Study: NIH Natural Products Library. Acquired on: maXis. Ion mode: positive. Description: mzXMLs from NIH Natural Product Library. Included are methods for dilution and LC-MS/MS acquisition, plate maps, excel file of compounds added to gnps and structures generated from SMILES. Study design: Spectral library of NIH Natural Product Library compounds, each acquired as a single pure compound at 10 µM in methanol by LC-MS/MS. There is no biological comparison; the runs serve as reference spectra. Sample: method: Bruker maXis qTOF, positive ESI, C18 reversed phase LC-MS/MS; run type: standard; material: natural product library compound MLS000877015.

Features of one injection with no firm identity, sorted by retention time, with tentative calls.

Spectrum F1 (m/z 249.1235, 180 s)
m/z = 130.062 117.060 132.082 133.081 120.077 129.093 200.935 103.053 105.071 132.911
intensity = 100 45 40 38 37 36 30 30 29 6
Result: C13H17N2O3+; most likely C13H16N2O3 as [M+H]+. No structure assigned.
Peak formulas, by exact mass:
m/z 132.082 C9H10N+
m/z 129.093 C7H13O2+
m/z 105.071 C8H9+
m/z 103.053 C8H7+
Possible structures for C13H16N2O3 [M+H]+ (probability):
CC(NC(=O)C1Cc2ccccc2CN1)C(=O)O 0.26
O=C(O)CCNC(=O)C1Cc2ccccc2CN1 0.14
something else 0.60

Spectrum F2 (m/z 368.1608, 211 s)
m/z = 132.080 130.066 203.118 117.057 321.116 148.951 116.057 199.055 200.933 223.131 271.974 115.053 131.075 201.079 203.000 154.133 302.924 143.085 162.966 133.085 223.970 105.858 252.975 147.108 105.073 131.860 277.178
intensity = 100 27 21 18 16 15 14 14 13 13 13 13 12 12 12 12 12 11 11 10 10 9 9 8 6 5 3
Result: [M+H]+ of C20H21N3O4; probably CC(NC(=O)C1Cc2ccccc2CN1)C(=O)Nc1ccc2c(c1)OCO2 or a near isomer. Likely class: Carboxylic acids and derivatives.
Peak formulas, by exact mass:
m/z 203.118 C12H15N2O+
m/z 154.133 C8H16N3+
m/z 143.085 C11H11+
m/z 132.080 C9H10N+
m/z 130.066 C9H8N+
m/z 115.053 C9H7+
Possible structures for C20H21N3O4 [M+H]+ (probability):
CC(NC(=O)C1Cc2ccccc2CN1)C(=O)Nc1ccc2c(c1)OCO2 0.75
O=C(CNC(=O)C1Cc2ccccc2CN1)Nc1ccc2c(c1)OCCO2 0.05
something else 0.20

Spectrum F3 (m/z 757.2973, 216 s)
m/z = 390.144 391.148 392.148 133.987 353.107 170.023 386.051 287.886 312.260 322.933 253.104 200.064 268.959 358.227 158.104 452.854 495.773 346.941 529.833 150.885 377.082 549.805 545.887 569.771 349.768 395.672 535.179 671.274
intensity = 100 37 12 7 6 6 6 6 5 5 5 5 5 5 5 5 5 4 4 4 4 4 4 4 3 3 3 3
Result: Tentatively CC(NC(=O)C1Cc2ccccc2CN1)C(=O)Nc1ccc2c(c1)OCO2 or a related isomer (C20H21N3O4, [2M+Na]+). Likely class: Carboxylic acids and derivatives. This ion alone may not settle the call.
Peak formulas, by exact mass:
m/z 158.104 C5H12N5O+

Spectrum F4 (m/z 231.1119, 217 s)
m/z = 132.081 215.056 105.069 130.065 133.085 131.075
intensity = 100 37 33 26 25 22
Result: Tentative composition C13H15N2O2+.
Peak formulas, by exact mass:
m/z 132.081 C9H10N+
m/z 130.065 C9H8N+
m/z 105.069 C8H9+

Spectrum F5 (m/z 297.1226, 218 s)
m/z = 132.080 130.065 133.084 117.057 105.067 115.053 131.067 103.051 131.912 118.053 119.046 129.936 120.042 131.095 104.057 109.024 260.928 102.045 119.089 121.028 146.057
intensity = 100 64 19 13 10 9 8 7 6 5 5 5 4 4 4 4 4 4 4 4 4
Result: Likely O=C(Nc1ccc2c(c1)OCO2)C1Cc2ccccc2CN1 (C17H16N2O3, [M+H]+).
Peak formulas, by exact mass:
m/z 132.080 C9H10N+ from *C1Cc2ccccc2CN1
m/z 130.065 C9H8N+
m/z 119.046 C3H7N2O3+
m/z 115.053 C9H7+
m/z 105.067 C3H9N2O2+
m/z 103.051 C3H7N2O2+
Possible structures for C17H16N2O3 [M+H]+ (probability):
O=C(Nc1ccc2c(c1)OCO2)C1Cc2ccccc2CN1 0.70
something else 0.30

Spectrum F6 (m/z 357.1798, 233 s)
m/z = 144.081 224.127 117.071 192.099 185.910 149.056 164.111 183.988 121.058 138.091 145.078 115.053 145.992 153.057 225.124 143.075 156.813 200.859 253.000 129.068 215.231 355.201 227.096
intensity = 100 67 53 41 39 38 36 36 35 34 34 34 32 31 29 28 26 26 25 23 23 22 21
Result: C20H25N2O4+; most likely C20H24N2O4 as [M+H]+. No structure assigned.
Peak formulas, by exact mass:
m/z 225.124 C11H17N2O3+
m/z 224.127 C12H18NO3+
m/z 153.057 C8H9O3+
m/z 149.056 C4H9N2O4+
m/z 145.078 C9H9N2+
m/z 144.081 C10H10N+
m/z 138.091 C8H12NO+
m/z 117.071 C9H9+
m/z 115.053 C9H7+

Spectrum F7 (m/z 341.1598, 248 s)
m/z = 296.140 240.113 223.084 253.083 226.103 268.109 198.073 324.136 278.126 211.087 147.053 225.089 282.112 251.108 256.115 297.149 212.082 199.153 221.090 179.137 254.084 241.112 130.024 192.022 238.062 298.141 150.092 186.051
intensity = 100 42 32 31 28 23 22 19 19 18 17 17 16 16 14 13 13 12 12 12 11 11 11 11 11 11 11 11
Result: [M+H]+ of C18H20N4O3; best candidate, uncertain: aurantiomide C, CC(C)C=C1NC(=O)C(CCC(N)=O)n2c1nc1ccccc1c2=O.
Peak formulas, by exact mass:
m/z 324.136 C18H18N3O3+
m/z 296.140 C17H18N3O2+
m/z 282.112 C17H16NO3+
m/z 268.109 C15H14N3O2+
m/z 240.113 C14H14N3O+
m/z 238.062 C13H8N3O2+
m/z 223.084 C9H11N4O3+
m/z 212.082 C12H10N3O+
m/z 211.087 C13H11N2O+
m/z 150.092 C9H12NO+
m/z 130.024 C3H4N3O3+
Possible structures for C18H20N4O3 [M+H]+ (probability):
aurantiomide C, CC(C)C=C1NC(=O)C(CCC(N)=O)n2c1nc1ccccc1c2=O 0.68
something else 0.32

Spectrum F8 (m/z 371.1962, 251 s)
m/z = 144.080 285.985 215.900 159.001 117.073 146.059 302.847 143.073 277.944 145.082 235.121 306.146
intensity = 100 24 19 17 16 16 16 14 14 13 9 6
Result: Tentative composition C21H27N2O4+.
Peak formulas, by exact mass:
m/z 306.146 C20H20NO2+
m/z 146.059 C9H8NO+
m/z 144.080 C10H10N+
